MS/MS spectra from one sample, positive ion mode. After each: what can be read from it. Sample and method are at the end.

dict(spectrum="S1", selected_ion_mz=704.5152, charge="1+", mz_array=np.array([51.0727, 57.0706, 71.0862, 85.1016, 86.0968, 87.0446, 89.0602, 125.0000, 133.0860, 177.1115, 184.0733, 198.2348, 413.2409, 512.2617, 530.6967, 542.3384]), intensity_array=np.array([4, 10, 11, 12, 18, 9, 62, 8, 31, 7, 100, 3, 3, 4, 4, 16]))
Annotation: By mass alone: 133.0860 C6H13O3+, 89.0602 C4H9O2+, 87.0446 C4H7O2+, 86.0968 C5H12N+, 85.1016 C6H13+, 71.0862 C5H11+. Often a marker: 133.0860 (polyethylene glycol unit), 89.0602 (polyethylene glycol unit); isomers are possible. Elutes at 589 s.

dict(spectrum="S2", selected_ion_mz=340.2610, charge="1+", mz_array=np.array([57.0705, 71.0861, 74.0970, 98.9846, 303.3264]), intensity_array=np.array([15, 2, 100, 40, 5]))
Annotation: By mass alone: 74.0970 C4H12N+, 57.0705 C4H9+. Elutes at 589 s.

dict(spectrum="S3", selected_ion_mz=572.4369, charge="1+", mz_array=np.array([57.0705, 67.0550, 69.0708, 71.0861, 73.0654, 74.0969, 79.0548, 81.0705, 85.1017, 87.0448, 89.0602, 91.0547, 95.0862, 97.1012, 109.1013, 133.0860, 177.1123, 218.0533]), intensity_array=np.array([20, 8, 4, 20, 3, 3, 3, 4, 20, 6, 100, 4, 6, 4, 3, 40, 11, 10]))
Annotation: [M+NH4]+ of C28H58O10; a weak lead is CCCCCCCCCCOCCOCCOCCOCCOCCOCCOCCOCCOCCO or something close to it. Elutes at 591 s.
Fragment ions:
- 57.0705 C4H9+
- 67.0550 C5H7+
- 69.0708 C5H9+
- 71.0861 C5H11+
- 85.1017 C6H13+
- 87.0448 C4H7O2+
- 89.0602 C4H9O2+
- 91.0547 C7H7+
- 95.0862 C7H11+
- 97.1012 C7H13+
- 133.0860 C6H13O3+
- 177.1123 C8H17O4+
Chance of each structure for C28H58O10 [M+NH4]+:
- CCCCCCCCCCOCCOCCOCCOCCOCCOCCOCCOCCOCCO (0.51)
- CC(C)CCCCCCCOCCOCCOCCOCCOCCOCCOCCOCCOCCO (0.04)
- other (0.45)

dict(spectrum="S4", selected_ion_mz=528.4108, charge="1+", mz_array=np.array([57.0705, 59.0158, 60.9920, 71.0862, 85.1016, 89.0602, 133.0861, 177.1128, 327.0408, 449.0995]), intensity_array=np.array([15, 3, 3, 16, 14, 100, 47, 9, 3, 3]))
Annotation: [M+NH4]+ of C26H54O9; a weak lead is CCCCCCCCCCOCCOCCOCCOCCOCCOCCOCCOCCO or something close to it. Elutes at 592 s.
Fragment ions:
- 57.0705 C4H9+
- 71.0862 C5H11+
- 85.1016 C6H13+
- 89.0602 C4H9O2+
- 133.0861 C6H13O3+
- 177.1128 C8H17O4+
Chance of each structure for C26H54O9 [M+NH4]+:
- CCCCCCCCCCOCCOCCOCCOCCOCCOCCOCCOCCO (0.70)
- other (0.30)

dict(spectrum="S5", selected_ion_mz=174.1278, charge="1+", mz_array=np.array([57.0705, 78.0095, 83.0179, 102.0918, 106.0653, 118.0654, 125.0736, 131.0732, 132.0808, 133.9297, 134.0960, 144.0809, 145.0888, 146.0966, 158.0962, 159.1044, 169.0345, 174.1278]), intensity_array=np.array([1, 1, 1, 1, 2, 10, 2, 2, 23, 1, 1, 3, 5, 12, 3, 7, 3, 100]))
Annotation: Likely 2,2,4-Trimethyl-1,2-dihydroquinoline, CC1=CC(C)(C)Nc2ccccc21 or a close isomer (C12H15N, [M+H]+). Elutes at 592 s.
Fragment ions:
- 57.0705 C4H9+
- 106.0653 C7H8N+ loss of C5H8
- 118.0654 C8H8N+ loss of C4H8
- 132.0808 C9H10N+ loss of C3H6
- 134.0960 C9H12N+ loss of C3H4
- 144.0809 C10H10N+ loss of C2H6
- 145.0888 C10H11N+•
- 146.0966 C10H12N+ loss of C2H4
- 158.0962 C11H12N+ loss of CH4
- 159.1044 C11H13N+•
- 174.1278 precursor
Chance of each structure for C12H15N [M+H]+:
- 2,2,4-Trimethyl-1,2-dihydroquinoline, CC1=CC(C)(C)Nc2ccccc21 (0.43)
- other (0.57)

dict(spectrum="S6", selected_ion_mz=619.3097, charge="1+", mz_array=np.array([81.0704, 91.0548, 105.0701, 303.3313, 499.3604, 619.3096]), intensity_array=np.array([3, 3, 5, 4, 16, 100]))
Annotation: By mass alone: 105.0701 C8H9+, 91.0548 C7H7+, 81.0704 C6H9+. Often a marker: 91.0548 (benzyl or tropylium); isomers are possible. Elutes at 594 s.

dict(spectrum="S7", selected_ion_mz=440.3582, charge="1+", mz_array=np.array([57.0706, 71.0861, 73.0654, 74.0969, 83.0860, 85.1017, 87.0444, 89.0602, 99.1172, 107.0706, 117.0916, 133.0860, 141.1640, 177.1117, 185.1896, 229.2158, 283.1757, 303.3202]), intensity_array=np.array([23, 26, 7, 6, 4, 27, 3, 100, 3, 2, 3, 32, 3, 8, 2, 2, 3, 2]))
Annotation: [M+NH4]+ of C22H46O7; a weak lead is CCCCCCCCCCOCCOCCOCCOCCOCCOCCO or something close to it. Elutes at 595 s.
Fragment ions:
- 57.0706 C4H9+
- 71.0861 C5H11+
- 73.0654 C4H9O+
- 85.1017 C6H13+
- 89.0602 C4H9O2+
- 133.0860 C6H13O3+
Chance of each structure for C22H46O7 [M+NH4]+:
- CCCCCCCCCCOCCOCCOCCOCCOCCOCCO (0.64)
- CC(C)CCCCCCCOCCOCCOCCOCCOCCOCCO (0.06)
- other (0.30)

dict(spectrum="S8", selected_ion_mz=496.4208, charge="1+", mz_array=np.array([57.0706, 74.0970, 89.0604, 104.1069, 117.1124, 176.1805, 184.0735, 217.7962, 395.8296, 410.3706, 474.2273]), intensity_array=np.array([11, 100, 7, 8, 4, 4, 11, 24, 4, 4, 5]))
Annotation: Ion formula probably C26H58NO7+. This spectrum alone may not be enough to confirm it. Elutes at 596 s.
Fragment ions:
- 57.0706 C4H9+

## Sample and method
Sample origin: Porphyra
MS platform: Q Exactive HF
Preparation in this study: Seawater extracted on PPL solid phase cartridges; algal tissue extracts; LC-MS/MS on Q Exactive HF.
Sample metadata: setting: kelp forest site 2; material: algal tissue extract
Project: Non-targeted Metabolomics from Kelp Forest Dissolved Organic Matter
